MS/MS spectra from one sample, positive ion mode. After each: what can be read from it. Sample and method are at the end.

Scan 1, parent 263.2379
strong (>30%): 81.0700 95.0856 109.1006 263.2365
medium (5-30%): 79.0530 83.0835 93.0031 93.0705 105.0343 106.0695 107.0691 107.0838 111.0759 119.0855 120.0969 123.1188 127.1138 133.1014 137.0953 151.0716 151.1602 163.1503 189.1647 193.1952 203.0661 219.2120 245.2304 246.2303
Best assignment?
The ion is C18H31O+. Observed at 330 s.

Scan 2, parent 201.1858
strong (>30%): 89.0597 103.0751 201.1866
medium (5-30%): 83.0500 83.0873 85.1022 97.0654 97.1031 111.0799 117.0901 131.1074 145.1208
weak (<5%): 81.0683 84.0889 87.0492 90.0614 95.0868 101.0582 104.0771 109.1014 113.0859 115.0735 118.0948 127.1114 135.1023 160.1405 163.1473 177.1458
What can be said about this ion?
Likely formula C12H24O2 ([M+H]+, ion C12H25O2+). Class: Fatty Acyls. A better scan would help confirm this. Observed at 339 s.
Peak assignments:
- 201.1866 C12H25O2+ precursor
- 131.1074 C7H15O2+ (loss of C5H10)
- 127.1114 C8H15O+ (loss of C4H10O)
- 109.1014 C8H13+ (loss of C4H12O2)
- 103.0751 C5H11O2+ (loss of C7H14)
- 97.0654 C6H9O+ (loss of C6H16O)
- 85.1022 C6H13+ (loss of C6H12O2)
- 83.0500 C5H7O+ (loss of C7H18O)
Ranked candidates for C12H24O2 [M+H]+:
- Dodecanoic acid, CCCCCCCCCCCC(=O)O 0.30
- something else 0.70

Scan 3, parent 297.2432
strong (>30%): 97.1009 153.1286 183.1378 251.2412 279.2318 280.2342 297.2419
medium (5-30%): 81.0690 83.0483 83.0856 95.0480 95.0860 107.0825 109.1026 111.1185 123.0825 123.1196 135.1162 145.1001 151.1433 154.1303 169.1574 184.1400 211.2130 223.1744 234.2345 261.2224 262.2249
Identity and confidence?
Likely formula C18H32O3 ([M+H]+, ion C18H33O3+). Observed at 349 s.

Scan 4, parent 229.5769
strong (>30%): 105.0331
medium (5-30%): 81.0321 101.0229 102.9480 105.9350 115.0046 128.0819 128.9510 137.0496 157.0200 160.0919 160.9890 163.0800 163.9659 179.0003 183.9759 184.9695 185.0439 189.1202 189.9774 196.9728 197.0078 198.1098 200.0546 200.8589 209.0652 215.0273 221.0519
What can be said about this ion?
Unknown. Observed at 332 s.

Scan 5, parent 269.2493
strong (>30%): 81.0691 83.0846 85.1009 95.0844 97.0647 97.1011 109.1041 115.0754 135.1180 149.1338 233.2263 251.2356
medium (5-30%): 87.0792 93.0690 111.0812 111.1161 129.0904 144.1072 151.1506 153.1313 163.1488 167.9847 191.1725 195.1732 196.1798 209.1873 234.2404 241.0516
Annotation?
The ion is C17H33O2+. Observed at 330 s.

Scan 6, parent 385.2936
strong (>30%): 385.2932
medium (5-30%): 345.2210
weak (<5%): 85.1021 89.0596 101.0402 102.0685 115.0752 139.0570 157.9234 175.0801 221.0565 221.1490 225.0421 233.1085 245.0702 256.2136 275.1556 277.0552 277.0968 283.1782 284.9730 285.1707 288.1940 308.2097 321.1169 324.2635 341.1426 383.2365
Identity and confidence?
Ion formula probably C20H42NaO5+. Observed at 349 s.

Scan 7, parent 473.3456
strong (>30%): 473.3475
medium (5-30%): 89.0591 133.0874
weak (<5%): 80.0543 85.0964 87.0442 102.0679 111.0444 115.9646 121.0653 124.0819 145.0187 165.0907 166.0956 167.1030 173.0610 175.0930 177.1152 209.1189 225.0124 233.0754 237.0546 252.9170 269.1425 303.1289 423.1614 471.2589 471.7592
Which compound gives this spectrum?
Ion formula probably C24H50NaO7+. A better scan would help confirm this. Observed at 345 s.

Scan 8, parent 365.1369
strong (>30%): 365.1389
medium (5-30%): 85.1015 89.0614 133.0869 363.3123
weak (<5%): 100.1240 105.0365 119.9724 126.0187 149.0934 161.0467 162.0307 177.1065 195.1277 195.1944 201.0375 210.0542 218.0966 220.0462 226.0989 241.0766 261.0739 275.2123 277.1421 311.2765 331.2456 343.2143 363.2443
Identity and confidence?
The ion is C20H22NaO5+. Another ion of the same compound would help confirm this. Observed at 344 s.

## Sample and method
Source: Homo sapiens
MS platform: maXis
This injection: material: stool; clinical group: rotavirus vaccine non-responder; extract: ethanol extraction; recent antibiotic use: <6 months
Project: CMI - UVA Fecal Metabolomics 10.11.2018
Tags: CMI, GNPS, Fecal, Metabolomics
